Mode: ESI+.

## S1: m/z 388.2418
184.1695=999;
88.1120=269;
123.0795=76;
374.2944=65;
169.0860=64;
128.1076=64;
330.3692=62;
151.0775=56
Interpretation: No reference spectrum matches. Tentative formulas, best first: C22H34N3OS+ 0.57. If right, neutral C22H33N3OS, [M+H]+. If C22H34N3OS+: main product ions: 184.1695 C11H22NO+, 128.1076 C7H14NO+, 123.0795 C8H11O+, 88.1120 C5H14N+. The spectrum may be mixed. RT 1.6 min. Energy setting: 30.

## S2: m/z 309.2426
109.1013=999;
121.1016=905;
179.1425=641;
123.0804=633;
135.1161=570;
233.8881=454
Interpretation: Best ion formula, uncertain: C19H33O3+. The spectrum may be mixed. RT 1.6 min. Energy setting: 30.
Peak formulas, by exact mass: m/z 109.1013 C8H13+; m/z 121.1016 C9H13+; m/z 123.0804 C8H11O+; m/z 135.1161 C10H15+; m/z 179.1425 C12H19O+
Possible structures (probability): 1-Acetoxy-2-hydroxy-16-heptadecen-4-one, C=CCCCCCCCCCCCC(=O)CC(O)COC(C)=O as [M+H-H2O]+ (8%); C=CC(C)(O)CCC=C(C)CC(C=C(C)C)OC(=O)C(C)C as [M+H]+ (5%); none of these (87%)

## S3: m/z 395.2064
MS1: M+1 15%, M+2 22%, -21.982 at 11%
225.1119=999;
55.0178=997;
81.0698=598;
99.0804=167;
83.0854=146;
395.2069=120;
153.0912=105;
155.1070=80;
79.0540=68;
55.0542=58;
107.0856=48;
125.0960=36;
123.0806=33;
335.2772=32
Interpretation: Best ion formula, uncertain: C21H31O7+. RT 1.6 min. Energy setting: 30.
Peak formulas, by exact mass: m/z 55.0178 C3H3O+; m/z 55.0542 C4H7+; m/z 79.0540 C6H7+; m/z 81.0698 C6H9+; m/z 83.0854 C6H11+; m/z 99.0804 C6H11O+; m/z 107.0856 C8H11+; m/z 153.0912 C9H13O2+; m/z 155.1070 C9H15O2+; m/z 225.1119 C12H17O4+; m/z 395.2069 C21H31O7+ precursor

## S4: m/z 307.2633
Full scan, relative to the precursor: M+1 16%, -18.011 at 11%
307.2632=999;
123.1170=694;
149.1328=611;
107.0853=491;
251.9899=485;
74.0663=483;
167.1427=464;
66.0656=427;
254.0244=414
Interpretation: Best ion formula, uncertain: C20H35O2+. RT 1.6 min. Energy setting: 30.
Peak formulas, by exact mass: m/z 107.0853 C8H11+; m/z 123.1170 C9H15+; m/z 149.1328 C11H17+; m/z 167.1427 C11H19O+; m/z 307.2632 C20H35O2+ precursor

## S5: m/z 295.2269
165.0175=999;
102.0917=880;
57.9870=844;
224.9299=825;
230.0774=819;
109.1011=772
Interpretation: The ion is C18H31O3+. This scan alone may not settle the call. Much of the strong signal is not assigned to this ion. The spectrum may be mixed. RT 1.6 min. Energy setting: 30.

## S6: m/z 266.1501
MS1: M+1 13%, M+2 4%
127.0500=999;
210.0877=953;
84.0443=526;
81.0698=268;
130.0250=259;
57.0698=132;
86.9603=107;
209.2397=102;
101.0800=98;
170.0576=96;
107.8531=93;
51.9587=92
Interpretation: Ion C13H20N3O3+, likely [M+H]+ of C13H19N3O3; structure open. RT 1.6 min. Energy setting: 30.
Peak formulas, by exact mass: m/z 57.0698 C4H9+; m/z 81.0698 C6H9+; m/z 84.0443 C4H6NO+; m/z 127.0500 C5H7N2O2+; m/z 130.0250 C3H4N3O3+; m/z 210.0877 C9H12N3O3+ (C4H8 lost)
Possible structures for C13H19N3O3 [M+H]+ (probability): C=CCn1c(=O)n(CC=C)c(=O)n(C(C)(C)C)c1=O (in silico) (10%); 1-butyl-3,5-bis(prop-2-enyl)-1,3,5-triazinane-2,4,6-trione, C=CCn1c(=O)n(CC=C)c(=O)n(CCCC)c1=O (4%); none of these (86%)

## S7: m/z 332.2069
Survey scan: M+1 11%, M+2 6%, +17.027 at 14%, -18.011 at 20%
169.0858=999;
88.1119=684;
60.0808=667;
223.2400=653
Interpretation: Best ion formula, uncertain: C16H30NO6+. This scan alone may not settle the call. RT 1.6 min. Energy setting: 30.
Peak formulas, by exact mass: m/z 60.0808 C3H10N+; m/z 88.1119 C5H14N+; m/z 169.0858 C9H13O3+

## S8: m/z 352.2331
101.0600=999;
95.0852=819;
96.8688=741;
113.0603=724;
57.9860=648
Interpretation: Best ion formula, uncertain: C16H34NO7+. This scan alone may not settle the call. The spectrum may be mixed. RT 1.6 min. Energy setting: 30.
Peak formulas, by exact mass: m/z 95.0852 C7H11+; m/z 101.0600 C5H9O2+; m/z 113.0603 C6H9O2+

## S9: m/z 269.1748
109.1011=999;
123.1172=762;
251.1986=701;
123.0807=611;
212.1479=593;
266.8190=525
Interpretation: Best ion formula, uncertain: C15H25O4+. The spectrum may be mixed. RT 1.6 min. Energy setting: 30.
Peak formulas, by exact mass: m/z 109.1011 C8H13+; m/z 123.0807 C8H11O+; m/z 123.1172 C9H15+

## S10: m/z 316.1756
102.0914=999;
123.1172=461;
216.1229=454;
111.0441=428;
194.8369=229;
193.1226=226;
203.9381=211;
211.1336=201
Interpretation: Best ion formula, uncertain: C15H26NO6+. The spectrum may be mixed. RT 1.6 min. Energy setting: 30.
Peak formulas, by exact mass: m/z 102.0914 C5H12NO+; m/z 111.0441 C6H7O2+; m/z 123.1172 C9H15+; m/z 193.1226 C12H17O2+; m/z 216.1229 C10H18NO4+

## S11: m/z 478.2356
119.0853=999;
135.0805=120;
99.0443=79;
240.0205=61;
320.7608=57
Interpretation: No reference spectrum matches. Tentative formulas, best first: C25H37NO6P+ 0.44. Low-mass fragments fit 135.0805 C9H11O+, 119.0853 C9H11+, 99.0443 C5H7O2+. The spectrum may be mixed. RT 1.6 min. Energy setting: 30.

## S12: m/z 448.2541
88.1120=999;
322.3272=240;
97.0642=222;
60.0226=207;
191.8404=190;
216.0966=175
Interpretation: Best ion formula, uncertain: C21H38NO9+. This ion alone may not settle the call. The spectrum may be mixed. RT 1.6 min. Energy setting: 30.
Peak formulas, by exact mass: m/z 88.1120 C5H14N+; m/z 97.0642 C6H9O+

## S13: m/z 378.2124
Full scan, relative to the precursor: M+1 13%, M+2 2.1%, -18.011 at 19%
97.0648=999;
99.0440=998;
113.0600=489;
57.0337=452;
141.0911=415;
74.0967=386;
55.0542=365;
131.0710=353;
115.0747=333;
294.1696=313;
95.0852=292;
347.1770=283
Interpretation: The ion is C17H32NO8+. This scan alone may not settle the call. RT 1.6 min. Energy setting: 30.
Peak formulas, by exact mass: m/z 55.0542 C4H7+; m/z 57.0337 C3H5O+; m/z 95.0852 C7H11+; m/z 97.0648 C6H9O+; m/z 99.0440 C5H7O2+; m/z 113.0600 C6H9O2+; m/z 115.0747 C6H11O2+; m/z 131.0710 C6H11O3+; m/z 141.0911 C8H13O2+; m/z 294.1696 C16H24NO4+ (CH8O4 lost)

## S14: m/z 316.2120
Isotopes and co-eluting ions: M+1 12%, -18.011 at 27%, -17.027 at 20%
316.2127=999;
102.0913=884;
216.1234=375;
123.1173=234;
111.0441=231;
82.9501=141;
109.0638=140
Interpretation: Best ion formula, uncertain: C16H30NO5+. RT 1.6 min. Energy setting: 30.
Peak formulas, by exact mass: m/z 102.0913 C5H12NO+; m/z 109.0638 C7H9O+; m/z 111.0441 C6H7O2+; m/z 123.1173 C9H15+; m/z 216.1234 C10H18NO4+; m/z 316.2127 C16H30NO5+ precursor
Possible structures for C16H29NO5 [M+H]+ (probability): COC(=O)CCC(=O)OCCN1C(C)(C)CC(O)CC1(C)C (39%); none of these (61%)

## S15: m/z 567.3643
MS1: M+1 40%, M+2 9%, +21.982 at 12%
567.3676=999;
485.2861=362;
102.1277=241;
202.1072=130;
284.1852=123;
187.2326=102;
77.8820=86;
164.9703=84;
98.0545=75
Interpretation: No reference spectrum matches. Tentative formulas, best first: C30H51N2O8+ 0.31. Low-mass fragments fit 102.1277 C6H16N+. RT 1.6 min. Energy setting: 30.

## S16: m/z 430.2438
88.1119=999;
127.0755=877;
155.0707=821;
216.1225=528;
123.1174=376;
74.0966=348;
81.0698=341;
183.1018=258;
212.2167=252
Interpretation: Best ion formula, uncertain: C21H36NO8+. The spectrum may be mixed. RT 1.6 min. Energy setting: 30.
Peak formulas, by exact mass: m/z 81.0698 C6H9+; m/z 123.1174 C9H15+; m/z 127.0755 C7H11O2+; m/z 155.0707 C8H11O3+; m/z 183.1018 C10H15O3+; m/z 216.1225 C10H18NO4+

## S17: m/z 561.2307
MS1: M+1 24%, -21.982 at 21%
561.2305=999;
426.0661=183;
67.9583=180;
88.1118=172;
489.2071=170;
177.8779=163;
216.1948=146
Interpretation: Best ion formula, uncertain: C27H38NaO11+. This ion alone may not settle the call. RT 1.6 min. Energy setting: 30.

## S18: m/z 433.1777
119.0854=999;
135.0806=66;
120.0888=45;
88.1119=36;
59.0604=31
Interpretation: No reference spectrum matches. No confident formula. Low-mass fragments fit 135.0806 C9H11O+, 119.0854 C9H11+. The spectrum may be mixed. RT 1.6 min. Energy setting: 30.

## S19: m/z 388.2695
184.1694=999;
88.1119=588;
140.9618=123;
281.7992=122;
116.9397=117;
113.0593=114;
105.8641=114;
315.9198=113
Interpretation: Best ion formula, uncertain: C20H38NO6+. This scan alone may not settle the call. The spectrum may be mixed. RT 1.6 min. Energy setting: 30.
Peak formulas, by exact mass: m/z 88.1119 C5H14N+; m/z 113.0593 C6H9O2+; m/z 184.1694 C11H22NO+

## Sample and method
Organism: Caenorhabditis elegans
Instrument: Thermo Orbitrap ID-X Tribrid
Genotype: osm-8(dr170) mutant
Medium: NGM plates with OP50, 51 mM NaCl
Time: day 1 adult
Method: positive mode lipidomics, C18
Material: whole worms (day 1 adults)
Sample: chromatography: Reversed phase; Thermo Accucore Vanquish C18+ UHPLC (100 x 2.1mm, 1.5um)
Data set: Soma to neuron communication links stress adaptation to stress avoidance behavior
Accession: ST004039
